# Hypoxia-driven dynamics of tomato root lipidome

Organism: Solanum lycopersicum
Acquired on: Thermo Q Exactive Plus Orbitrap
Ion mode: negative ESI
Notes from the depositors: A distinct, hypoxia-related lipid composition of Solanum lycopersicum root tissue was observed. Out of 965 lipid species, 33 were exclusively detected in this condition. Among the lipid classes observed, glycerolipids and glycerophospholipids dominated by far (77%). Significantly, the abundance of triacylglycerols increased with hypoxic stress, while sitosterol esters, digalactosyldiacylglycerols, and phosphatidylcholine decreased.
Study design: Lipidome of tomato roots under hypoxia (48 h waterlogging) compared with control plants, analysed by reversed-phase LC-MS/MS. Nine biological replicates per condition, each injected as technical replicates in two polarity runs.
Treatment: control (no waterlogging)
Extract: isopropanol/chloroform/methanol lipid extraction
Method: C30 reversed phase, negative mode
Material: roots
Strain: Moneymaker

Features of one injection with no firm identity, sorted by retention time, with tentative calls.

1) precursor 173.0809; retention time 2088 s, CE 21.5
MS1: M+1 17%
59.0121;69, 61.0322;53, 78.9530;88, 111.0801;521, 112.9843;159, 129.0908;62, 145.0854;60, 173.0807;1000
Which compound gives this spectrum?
Losses from the precursor: CO to 145.0854, CO2 to 129.0908. No confident formula. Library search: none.

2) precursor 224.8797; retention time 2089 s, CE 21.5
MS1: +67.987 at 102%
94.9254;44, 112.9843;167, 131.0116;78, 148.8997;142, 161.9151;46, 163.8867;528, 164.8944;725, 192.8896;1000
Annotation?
Likely inorganic or metal-containing ion.

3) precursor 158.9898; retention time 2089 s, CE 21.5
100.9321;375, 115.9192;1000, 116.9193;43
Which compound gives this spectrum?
Likely inorganic or metal-containing ion. The spectrum may be mixed.

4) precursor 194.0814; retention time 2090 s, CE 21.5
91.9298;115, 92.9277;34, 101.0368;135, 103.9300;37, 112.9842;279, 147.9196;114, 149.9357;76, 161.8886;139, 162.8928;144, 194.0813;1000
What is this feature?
Likely inorganic or metal-containing ion. A better scan would help confirm this. The spectrum may be mixed.

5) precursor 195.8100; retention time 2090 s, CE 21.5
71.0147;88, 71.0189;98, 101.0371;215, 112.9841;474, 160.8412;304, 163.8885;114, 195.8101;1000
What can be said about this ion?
Likely inorganic or metal-containing ion.

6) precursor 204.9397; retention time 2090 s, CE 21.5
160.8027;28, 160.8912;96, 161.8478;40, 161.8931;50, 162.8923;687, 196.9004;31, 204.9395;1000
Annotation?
Likely inorganic or metal-containing ion.

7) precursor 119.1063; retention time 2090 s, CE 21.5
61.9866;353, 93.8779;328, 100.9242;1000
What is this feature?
Likely inorganic or metal-containing ion. A better scan would help confirm this. The spectrum may be mixed.

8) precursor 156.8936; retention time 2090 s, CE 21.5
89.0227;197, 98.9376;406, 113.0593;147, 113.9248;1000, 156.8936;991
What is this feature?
Likely inorganic or metal-containing ion. The spectrum may be mixed.

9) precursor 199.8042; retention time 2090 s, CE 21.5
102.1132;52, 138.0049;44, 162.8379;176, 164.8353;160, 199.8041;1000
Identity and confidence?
Likely inorganic or metal-containing ion.

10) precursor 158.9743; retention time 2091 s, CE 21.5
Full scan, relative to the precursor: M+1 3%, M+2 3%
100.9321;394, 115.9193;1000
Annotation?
Likely inorganic or metal-containing ion.

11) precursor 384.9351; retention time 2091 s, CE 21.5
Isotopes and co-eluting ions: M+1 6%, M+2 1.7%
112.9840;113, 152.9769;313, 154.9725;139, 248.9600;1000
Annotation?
Likely inorganic or metal-containing ion.

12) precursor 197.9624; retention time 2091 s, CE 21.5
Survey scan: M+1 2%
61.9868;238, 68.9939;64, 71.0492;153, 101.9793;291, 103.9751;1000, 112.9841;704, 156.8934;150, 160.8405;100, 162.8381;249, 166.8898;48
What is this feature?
Likely inorganic or metal-containing ion.

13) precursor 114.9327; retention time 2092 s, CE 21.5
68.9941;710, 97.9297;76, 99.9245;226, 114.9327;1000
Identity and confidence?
Likely inorganic or metal-containing ion. A better scan would help confirm this. The spectrum may be mixed.

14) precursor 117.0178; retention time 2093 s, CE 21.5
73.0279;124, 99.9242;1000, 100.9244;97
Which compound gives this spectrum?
Likely inorganic or metal-containing ion. The spectrum may be mixed.

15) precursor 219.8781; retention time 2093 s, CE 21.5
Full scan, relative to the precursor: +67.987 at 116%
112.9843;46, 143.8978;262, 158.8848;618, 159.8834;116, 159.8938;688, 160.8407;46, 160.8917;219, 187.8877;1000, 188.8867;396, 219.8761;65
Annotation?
Likely inorganic or metal-containing ion.

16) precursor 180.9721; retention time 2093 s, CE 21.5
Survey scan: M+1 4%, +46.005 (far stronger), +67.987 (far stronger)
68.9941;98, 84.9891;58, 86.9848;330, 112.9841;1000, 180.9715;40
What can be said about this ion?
Likely inorganic or metal-containing ion.

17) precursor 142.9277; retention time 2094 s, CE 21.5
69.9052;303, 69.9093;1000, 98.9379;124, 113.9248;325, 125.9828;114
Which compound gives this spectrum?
Likely inorganic or metal-containing ion. A better scan would help confirm this. The spectrum may be mixed.

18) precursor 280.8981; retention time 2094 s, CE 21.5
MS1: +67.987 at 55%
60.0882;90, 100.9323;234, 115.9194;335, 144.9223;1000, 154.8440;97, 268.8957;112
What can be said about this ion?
Likely inorganic or metal-containing ion.

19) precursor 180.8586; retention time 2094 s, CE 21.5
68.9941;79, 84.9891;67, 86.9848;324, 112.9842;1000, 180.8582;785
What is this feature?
Likely inorganic or metal-containing ion. The spectrum may be mixed.

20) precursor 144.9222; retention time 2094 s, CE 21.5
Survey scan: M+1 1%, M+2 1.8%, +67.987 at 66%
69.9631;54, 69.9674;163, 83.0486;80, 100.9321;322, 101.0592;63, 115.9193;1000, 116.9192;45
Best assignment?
Likely inorganic or metal-containing ion.

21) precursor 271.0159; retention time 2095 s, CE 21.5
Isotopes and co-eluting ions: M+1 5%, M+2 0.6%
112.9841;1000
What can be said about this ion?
Likely inorganic or metal-containing ion.

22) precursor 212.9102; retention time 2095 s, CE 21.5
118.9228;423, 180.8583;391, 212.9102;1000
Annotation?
Likely inorganic or metal-containing ion.

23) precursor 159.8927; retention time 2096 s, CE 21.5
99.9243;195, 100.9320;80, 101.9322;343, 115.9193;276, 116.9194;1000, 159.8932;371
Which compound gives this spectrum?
Likely inorganic or metal-containing ion. The spectrum may be mixed.

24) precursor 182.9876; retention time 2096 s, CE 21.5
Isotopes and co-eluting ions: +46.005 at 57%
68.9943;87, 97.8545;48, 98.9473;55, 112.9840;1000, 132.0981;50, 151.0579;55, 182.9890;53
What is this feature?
Likely inorganic or metal-containing ion.

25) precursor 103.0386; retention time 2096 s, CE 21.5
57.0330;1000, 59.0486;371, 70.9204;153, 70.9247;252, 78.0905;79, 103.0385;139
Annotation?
Losses from the precursor: CO2 to 59.0486, CH2O2 to 57.0330. No confident formula. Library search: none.

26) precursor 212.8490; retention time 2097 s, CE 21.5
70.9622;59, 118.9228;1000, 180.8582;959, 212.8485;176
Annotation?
Likely inorganic or metal-containing ion. The spectrum may be mixed.

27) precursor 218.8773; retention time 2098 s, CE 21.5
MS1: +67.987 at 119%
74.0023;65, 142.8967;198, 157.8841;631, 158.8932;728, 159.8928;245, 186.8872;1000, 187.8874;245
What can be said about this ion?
Likely inorganic or metal-containing ion.

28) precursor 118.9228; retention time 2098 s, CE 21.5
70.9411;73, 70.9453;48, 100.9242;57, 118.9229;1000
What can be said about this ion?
Likely inorganic or metal-containing ion. The spectrum may be mixed.

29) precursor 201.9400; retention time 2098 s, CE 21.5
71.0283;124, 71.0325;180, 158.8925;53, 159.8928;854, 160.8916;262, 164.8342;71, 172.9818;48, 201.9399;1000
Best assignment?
Likely inorganic or metal-containing ion.

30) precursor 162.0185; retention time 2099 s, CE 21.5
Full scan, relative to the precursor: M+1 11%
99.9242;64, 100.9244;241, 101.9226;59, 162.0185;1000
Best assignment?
Likely inorganic or metal-containing ion.
